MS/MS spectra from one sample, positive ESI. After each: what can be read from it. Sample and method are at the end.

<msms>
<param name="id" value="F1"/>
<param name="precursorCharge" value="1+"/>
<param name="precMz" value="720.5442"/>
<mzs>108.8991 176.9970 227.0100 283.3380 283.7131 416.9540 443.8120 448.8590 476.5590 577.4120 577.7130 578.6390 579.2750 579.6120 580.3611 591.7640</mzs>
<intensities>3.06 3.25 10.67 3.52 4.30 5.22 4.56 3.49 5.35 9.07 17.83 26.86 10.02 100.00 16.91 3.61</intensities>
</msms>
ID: Tentative composition C39H77NO8P+. The selected precursor is its M+2 isotope peak. Eluted at 746 s.

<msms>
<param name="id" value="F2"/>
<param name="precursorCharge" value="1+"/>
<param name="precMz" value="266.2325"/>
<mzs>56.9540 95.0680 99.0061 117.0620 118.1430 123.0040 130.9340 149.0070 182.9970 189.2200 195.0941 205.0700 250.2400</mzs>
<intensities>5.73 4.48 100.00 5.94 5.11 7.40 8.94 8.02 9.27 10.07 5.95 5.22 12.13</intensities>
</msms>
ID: Ion formula C13H32NO4+; adduct and structure open. Another ion of the same compound would help confirm this. Some main peaks are unassigned, so the spectrum may be mixed. Eluted at 640 s.

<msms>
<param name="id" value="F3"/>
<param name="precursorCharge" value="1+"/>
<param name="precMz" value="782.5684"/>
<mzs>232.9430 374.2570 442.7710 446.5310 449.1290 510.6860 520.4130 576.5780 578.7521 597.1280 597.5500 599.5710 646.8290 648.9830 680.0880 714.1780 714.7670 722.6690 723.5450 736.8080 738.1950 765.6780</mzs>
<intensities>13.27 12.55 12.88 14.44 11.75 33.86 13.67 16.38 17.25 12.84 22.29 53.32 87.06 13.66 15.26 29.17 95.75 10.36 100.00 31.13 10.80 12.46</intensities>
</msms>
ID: Tentative composition C44H81NO8P+. Some main peaks are unassigned, so the spectrum may be mixed. Eluted at 645 s.

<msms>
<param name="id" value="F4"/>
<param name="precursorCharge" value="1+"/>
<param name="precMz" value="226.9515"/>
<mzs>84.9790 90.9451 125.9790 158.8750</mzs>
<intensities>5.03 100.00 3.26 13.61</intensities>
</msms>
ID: Likely inorganic or metal-containing ion. Confidence 0.65. Eluted at 683 s.

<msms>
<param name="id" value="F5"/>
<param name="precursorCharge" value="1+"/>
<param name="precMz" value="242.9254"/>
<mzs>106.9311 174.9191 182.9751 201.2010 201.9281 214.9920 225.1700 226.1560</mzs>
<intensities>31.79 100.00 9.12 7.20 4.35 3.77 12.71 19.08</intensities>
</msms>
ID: Likely inorganic or metal-containing ion. Confidence 0.65. Eluted at 624 s.

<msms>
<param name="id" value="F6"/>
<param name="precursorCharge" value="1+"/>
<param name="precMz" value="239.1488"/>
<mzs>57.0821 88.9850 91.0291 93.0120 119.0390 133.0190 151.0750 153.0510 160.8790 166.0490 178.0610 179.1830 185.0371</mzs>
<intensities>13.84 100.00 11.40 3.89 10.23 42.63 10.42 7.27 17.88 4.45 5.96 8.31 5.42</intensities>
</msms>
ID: Low-mass fragments fit 91.0291 C5H3N2+. No confident formula. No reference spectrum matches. Eluted at 726 s.

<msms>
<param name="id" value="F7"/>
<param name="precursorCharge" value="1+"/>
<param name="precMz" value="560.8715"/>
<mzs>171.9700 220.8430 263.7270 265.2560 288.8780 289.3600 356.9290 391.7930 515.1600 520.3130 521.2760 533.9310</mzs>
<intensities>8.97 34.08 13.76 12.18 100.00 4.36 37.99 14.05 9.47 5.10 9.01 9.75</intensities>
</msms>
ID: Likely inorganic or metal-containing ion. Confidence 0.65. Eluted at 643 s.

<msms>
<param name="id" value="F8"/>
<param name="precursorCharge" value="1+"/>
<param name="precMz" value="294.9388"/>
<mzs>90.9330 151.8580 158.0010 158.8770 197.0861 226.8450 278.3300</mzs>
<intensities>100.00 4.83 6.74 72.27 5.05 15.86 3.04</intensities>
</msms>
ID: Likely inorganic or metal-containing ion. Confidence 0.65. Eluted at 632 s.

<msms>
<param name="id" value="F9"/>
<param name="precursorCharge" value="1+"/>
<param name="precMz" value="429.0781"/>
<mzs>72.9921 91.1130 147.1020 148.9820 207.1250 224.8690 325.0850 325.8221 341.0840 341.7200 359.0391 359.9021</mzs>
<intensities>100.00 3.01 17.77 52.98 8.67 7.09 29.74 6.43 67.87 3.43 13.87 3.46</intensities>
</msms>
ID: Low-mass fragments fit 72.9921 C2HO3+. Tentative formulas, best first: C20H18ClN4O3S+ 0.12. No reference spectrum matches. Eluted at 658 s.

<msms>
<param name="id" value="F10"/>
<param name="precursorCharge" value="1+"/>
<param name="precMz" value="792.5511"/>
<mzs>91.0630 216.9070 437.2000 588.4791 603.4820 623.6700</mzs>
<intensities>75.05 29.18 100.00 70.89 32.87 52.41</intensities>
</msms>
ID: Ion formula C43H80NNaO8P+; adduct and structure open. Another ion of the same compound would help confirm this. Eluted at 679 s.

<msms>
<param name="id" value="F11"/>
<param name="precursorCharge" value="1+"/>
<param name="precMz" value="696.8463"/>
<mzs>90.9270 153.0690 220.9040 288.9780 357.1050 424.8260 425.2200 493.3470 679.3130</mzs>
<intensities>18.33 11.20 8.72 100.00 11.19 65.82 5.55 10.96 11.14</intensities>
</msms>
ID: Likely inorganic or metal-containing ion. Confidence 0.65. Eluted at 699 s.

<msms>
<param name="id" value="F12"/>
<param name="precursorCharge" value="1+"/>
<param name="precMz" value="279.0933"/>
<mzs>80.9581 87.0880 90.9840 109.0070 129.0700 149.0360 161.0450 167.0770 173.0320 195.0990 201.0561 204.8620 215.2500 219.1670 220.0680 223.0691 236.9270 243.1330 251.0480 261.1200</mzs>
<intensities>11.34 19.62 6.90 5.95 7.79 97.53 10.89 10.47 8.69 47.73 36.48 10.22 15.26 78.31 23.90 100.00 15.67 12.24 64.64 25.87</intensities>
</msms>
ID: No confident formula. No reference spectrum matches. Eluted at 722 s.

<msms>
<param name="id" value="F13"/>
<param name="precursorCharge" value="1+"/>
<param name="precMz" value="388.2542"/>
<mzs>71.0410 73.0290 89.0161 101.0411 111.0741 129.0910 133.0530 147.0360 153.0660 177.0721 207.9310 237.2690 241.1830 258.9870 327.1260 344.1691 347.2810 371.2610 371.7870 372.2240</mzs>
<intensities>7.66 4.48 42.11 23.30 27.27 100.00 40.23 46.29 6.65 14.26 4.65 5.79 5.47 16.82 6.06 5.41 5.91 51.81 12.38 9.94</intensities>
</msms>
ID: Low-mass fragments fit 153.0660 C7H9N2O2+, 129.0910 C7H13O2+. No confident formula. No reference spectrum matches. Eluted at 719 s.

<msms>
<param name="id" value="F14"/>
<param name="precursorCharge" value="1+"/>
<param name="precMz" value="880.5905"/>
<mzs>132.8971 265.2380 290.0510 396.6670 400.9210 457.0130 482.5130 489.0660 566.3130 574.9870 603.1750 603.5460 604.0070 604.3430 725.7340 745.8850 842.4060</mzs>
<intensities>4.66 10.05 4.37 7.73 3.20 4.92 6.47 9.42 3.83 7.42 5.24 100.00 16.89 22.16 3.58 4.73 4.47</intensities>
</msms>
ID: Tentative composition C45H87NO13P+. This scan alone may not settle the call. Confidence 0.72. Eluted at 639 s.
Peak formulas, by exact mass: 290.0510 = C10H12NO9+ | 603.5460 = C36H76O4P+ | 604.3430 = C26H55NO12P+

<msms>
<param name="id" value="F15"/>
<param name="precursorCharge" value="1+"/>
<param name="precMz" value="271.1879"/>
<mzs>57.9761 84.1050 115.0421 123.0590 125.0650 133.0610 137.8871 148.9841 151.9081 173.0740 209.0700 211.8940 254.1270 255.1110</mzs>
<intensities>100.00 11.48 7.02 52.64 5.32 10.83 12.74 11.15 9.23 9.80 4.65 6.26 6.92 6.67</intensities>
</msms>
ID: Ion formula C13H28NaO4+; adduct and structure open. Another ion of the same compound would help confirm this. Some main peaks are unassigned, so the spectrum may be mixed. Eluted at 728 s.

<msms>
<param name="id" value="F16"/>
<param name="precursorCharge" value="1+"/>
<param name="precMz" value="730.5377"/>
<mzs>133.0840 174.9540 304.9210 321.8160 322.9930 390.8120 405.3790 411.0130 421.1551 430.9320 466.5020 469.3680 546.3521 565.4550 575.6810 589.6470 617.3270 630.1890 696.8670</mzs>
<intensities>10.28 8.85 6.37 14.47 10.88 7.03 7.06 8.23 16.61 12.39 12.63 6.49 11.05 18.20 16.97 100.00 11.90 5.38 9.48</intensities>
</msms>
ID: Tentative composition C40H77NO8P+. Some main peaks are unassigned, so the spectrum may be mixed. Eluted at 718 s.

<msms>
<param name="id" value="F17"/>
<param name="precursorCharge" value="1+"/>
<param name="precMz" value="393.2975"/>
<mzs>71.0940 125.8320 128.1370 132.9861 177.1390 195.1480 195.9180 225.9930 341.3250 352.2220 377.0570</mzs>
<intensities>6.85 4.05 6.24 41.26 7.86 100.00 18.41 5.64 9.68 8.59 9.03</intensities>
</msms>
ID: Ion formula C22H42NaO4+; adduct and structure open. Another ion of the same compound would help confirm this. Some main peaks are unassigned, so the spectrum may be mixed. Eluted at 661 s.

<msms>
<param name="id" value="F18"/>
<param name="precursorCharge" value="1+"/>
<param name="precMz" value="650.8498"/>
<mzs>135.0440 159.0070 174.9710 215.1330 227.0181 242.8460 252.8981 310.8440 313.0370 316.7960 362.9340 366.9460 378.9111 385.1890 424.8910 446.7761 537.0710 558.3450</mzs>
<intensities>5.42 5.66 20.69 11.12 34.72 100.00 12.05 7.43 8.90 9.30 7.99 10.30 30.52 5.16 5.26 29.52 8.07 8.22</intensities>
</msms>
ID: Likely inorganic or metal-containing ion. Confidence 0.65. Eluted at 658 s.

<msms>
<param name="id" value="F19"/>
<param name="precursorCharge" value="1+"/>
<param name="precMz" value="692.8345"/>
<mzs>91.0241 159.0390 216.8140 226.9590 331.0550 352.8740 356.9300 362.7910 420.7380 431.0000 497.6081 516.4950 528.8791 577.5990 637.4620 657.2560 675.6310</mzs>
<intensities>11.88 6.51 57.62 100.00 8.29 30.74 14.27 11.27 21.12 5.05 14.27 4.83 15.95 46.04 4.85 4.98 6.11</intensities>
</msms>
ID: Likely inorganic or metal-containing ion. Confidence 0.65. Eluted at 753 s.

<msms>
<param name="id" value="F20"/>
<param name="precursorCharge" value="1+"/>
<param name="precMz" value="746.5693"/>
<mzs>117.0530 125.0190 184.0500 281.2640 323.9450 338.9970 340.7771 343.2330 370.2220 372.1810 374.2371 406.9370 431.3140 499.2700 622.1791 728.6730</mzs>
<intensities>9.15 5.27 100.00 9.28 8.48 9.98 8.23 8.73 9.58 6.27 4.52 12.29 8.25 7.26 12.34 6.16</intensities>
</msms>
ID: Tentative composition C41H81NO8P+. Confidence 0.68. Eluted at 692 s.

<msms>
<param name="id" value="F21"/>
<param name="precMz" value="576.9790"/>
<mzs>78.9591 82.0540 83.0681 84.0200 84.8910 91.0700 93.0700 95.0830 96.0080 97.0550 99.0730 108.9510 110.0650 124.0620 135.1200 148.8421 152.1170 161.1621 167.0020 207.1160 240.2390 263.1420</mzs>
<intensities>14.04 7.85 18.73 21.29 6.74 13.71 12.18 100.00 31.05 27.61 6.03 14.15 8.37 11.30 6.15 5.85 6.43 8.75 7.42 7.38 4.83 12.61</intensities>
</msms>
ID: Low-mass fragments fit 96.0080 C4H2NO2+, 93.0700 C7H9+. No confident formula. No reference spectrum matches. Eluted at 684 s.

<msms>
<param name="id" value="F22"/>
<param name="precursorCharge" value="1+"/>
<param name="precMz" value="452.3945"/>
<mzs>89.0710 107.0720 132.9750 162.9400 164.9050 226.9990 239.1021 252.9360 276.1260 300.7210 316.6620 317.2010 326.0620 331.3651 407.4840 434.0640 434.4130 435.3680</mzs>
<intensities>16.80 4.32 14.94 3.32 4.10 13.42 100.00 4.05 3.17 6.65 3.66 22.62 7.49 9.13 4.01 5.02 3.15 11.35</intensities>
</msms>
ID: Precursor loses NH3 to 435.3680. Low-mass fragments fit 89.0710 C3H9N2O+. No confident formula. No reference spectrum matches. Eluted at 711 s.

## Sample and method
Organism: Komagataella phaffii
MS platform: Orbitrap ID-X
Material: yeast cells
Method: reverse phase, positive mode, MSn (MS3) on Orbitrap ID-X
Data set: Komagataella phaffii lipids RP IDX
